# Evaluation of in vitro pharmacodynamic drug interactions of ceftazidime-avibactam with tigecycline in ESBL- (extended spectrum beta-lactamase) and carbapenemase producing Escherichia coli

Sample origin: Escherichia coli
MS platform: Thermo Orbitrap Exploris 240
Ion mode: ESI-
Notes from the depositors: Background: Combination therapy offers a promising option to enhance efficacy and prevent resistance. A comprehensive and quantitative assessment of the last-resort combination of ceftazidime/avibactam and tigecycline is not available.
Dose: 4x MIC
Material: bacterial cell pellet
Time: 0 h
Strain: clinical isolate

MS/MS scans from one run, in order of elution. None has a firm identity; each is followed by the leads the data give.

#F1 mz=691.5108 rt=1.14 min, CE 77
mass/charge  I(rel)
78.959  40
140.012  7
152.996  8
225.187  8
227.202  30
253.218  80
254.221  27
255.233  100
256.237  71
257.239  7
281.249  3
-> Probably PE 32:0, C37H74NO8P, as [M-H]-. The selected precursor is its M+1 isotope peak. Estimated probability 0.78. The spectrum may be mixed.

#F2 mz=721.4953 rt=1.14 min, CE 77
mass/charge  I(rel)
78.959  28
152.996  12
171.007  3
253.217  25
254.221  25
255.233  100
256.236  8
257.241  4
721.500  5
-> Ion formula probably C38H72O10P-.

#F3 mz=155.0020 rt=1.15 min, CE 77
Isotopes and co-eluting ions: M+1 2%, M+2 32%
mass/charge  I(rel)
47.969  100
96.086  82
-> Ion formula probably C3H7O5S-. This scan alone may not settle the call.

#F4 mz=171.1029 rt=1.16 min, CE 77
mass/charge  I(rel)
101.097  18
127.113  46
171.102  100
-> Composition C9H15O3-; not identified further. This scan alone may not settle the call. Estimated probability 0.93. The spectrum may be mixed.
Peak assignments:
101.097 C6H13O- (loss of C3H2O2)
127.113 C8H15O- (loss of CO2)
171.102 C9H15O3- precursor

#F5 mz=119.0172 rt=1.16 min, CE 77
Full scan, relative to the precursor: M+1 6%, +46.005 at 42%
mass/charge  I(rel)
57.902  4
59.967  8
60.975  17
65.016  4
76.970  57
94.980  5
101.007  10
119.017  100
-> Ion formula probably C4H7O2S-. Class: Sulfonyls. Estimated probability 0.51.
Peak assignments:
60.975 CHOS- (loss of C3H6O)
76.970 CHO2S- (loss of C3H6)
101.007 C4H5OS- (loss of H2O)
119.017 C4H7O2S- precursor

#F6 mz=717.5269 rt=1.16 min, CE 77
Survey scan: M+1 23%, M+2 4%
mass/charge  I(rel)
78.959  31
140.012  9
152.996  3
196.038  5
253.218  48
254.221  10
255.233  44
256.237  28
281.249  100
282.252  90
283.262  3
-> Probably PE 34:1, C39H76NO8P, as [M-H]-. The selected precursor is its M+1 isotope peak. Estimated probability 0.79.

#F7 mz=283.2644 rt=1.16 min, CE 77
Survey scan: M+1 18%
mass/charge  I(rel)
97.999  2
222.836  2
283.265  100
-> Composition C18H35O2-; not identified further. This scan alone may not settle the call.

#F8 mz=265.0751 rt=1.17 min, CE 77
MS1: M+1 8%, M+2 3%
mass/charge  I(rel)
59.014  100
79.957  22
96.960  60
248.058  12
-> Composition C10H17O6S-; not identified further. This scan alone may not settle the call. Estimated probability 0.96.
Peak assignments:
59.014 C2H3O2-
96.960 HO4S- (loss of C10H16O2)

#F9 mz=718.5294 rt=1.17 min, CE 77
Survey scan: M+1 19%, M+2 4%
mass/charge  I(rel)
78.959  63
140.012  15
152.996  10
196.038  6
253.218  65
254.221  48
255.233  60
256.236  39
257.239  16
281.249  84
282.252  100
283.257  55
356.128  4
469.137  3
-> Composition C39H75NO8P-; not identified further. Class: Glycerophospholipids. The selected precursor is its M+2 isotope peak. Estimated probability 0.95.

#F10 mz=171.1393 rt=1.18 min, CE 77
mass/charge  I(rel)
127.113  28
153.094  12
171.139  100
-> Composition C10H19O2-; not identified further. This scan alone may not settle the call. Estimated probability 0.96. The spectrum may be mixed.
Peak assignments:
127.113 C8H15O- (loss of C2H4O)
171.139 C10H19O2- precursor

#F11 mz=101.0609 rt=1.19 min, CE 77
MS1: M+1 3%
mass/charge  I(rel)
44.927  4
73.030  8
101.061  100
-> Ion C5H9O2-, likely [M-H]- of C5H10O2; structure open. This scan alone may not settle the call. Estimated probability 0.90.
Peak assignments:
73.030 C3H5O2- (loss of C2H4)
101.061 C5H9O2- precursor
Ranked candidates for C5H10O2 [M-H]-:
Ethyl propionate, CCOC(=O)CC 38%
2-methylbutanoate, CCC(C)C(=O)O 5%
Propyl acetate, CCCOC(C)=O 4%
Butyl formate, CCCCOC=O 3%
none of these 50%

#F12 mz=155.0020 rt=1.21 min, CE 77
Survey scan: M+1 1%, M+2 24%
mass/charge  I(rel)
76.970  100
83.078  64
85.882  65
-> Ion formula probably C3H7O5S-.

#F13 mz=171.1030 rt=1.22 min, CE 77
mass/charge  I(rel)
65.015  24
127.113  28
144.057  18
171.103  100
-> Composition C9H15O3-; not identified further. This scan alone may not settle the call. The spectrum may be mixed.

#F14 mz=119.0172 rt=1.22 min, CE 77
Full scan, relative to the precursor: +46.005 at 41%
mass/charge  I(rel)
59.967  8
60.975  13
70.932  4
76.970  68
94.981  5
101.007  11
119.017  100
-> Ion formula probably C4H7O2S-. Class: Sulfonyls. Estimated probability 0.51.
Peak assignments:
60.975 CHOS- (loss of C3H6O)
76.970 CHO2S- (loss of C3H6)
101.007 C4H5OS- (loss of H2O)
119.017 C4H7O2S- precursor

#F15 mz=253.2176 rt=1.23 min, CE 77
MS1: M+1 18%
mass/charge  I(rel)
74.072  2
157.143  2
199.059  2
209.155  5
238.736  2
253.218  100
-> Composition C16H29O2-; not identified further. Possibly formed in the source.

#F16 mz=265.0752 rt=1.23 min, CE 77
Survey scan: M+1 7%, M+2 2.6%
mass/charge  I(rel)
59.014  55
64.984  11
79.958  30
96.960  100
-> Ion formula probably C10H17O6S-. Estimated probability 0.72.
Peak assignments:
59.014 C2H3O2-
96.960 HO4S- (loss of C10H16O2)

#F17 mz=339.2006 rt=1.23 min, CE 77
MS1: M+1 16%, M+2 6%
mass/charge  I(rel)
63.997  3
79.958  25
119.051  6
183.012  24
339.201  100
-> Probably not a sample metabolite as such: calcium adduct ion, CaC13H35N2O3S-. Estimated probability 0.50.

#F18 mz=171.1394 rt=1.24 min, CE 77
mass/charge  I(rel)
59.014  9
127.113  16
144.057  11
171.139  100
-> Ion C10H19O2-, likely [M-H]- of C10H20O2; structure open. Estimated probability 0.85. The spectrum may be mixed.
Peak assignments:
59.014 C2H3O2- (loss of C8H16)
127.113 C8H15O- (loss of C2H4O)
171.139 C10H19O2- precursor
Ranked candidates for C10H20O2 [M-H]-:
4-methyl-2-(propan-2-yl)hexanoic acid, CCC(C)CC(C(=O)O)C(C)C 6%
2,4-dimethyl-2-propan-2-ylpentanoic acid, CC(C)CC(C)(C(=O)O)C(C)C 4%
CCCCCC(CC)OC(C)=O 3%
none of these 87%

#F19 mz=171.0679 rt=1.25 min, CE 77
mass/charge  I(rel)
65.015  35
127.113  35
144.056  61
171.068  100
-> Ion C9H7N4-, likely [M-H]- of C9H8N4; structure open. Estimated probability 0.82. The spectrum may be mixed.
Peak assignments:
65.015 C3HN2- (loss of C6H6N2)
144.056 C8H6N3- (loss of HCN)
171.068 C9H7N4- precursor
